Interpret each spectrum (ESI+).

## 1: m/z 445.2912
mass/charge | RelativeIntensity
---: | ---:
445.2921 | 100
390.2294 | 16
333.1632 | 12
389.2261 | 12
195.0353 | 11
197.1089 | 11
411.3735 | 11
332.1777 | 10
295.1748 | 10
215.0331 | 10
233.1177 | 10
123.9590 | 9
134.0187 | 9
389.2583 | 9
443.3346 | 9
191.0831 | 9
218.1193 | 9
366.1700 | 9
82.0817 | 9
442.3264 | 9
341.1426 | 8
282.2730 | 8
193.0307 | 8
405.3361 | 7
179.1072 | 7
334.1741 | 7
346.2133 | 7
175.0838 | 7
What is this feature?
Best ion formula, uncertain: C25H42NaO5+. This ion alone may not settle the call. RT 9.1 min.

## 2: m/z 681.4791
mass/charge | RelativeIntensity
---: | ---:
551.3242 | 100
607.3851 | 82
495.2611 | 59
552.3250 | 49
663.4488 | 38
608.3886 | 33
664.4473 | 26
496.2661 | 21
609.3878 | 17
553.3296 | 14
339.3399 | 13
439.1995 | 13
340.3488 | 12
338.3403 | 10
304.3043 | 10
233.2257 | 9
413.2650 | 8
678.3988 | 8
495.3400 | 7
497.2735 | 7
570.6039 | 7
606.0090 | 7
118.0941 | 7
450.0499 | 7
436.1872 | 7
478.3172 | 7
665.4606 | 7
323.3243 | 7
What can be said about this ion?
Best ion formula, uncertain: C42H67NO4P+. What was isolated is the M+1 isotope of that ion. RT 10.0 min.

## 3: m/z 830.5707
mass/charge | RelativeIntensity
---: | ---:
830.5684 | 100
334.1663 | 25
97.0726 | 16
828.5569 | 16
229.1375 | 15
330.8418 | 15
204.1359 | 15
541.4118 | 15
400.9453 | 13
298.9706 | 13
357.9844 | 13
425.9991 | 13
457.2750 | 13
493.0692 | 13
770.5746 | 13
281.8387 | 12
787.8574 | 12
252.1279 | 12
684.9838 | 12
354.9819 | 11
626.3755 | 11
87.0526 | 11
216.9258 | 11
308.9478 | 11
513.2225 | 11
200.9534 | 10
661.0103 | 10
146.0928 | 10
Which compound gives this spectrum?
Best ion formula, uncertain: C46H82NNaO8P+. This scan alone may not settle the call. RT 11.2 min.

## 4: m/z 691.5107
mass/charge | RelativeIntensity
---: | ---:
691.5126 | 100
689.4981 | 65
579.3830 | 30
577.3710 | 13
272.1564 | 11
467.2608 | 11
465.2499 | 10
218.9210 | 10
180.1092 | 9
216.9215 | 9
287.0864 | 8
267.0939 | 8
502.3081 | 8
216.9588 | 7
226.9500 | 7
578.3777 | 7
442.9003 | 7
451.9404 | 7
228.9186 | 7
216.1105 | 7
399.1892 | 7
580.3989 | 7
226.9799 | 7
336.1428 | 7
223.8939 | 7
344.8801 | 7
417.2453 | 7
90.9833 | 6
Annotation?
Formula candidates: C36H71N2O10+ (score 0.08, explains 57%). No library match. RT 12.6 min.

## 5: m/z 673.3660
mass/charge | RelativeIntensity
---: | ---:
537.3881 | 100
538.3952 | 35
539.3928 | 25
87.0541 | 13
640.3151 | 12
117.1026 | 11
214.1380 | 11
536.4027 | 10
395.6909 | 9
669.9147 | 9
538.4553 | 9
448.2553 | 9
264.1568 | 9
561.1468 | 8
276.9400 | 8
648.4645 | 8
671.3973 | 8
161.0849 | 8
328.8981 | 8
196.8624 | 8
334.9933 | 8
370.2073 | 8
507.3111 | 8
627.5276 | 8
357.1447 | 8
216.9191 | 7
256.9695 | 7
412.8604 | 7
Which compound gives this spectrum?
By mass alone: 117.1026 C5H13N2O+. No confident formula. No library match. RT 13.2 min.

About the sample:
Source: Mus musculus
Acquired on: maXis
Study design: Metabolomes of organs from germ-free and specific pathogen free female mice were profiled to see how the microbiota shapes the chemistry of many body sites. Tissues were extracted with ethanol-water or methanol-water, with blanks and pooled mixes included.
Run details: genotype: germ free; sex: female; health: healthy; method: extraction ethanol-water (9:1); C18 positive ESI; extract: ethanol-water (9:1)
Data set: 3D Germ Free and Specific Pathogen Free Mice
Repository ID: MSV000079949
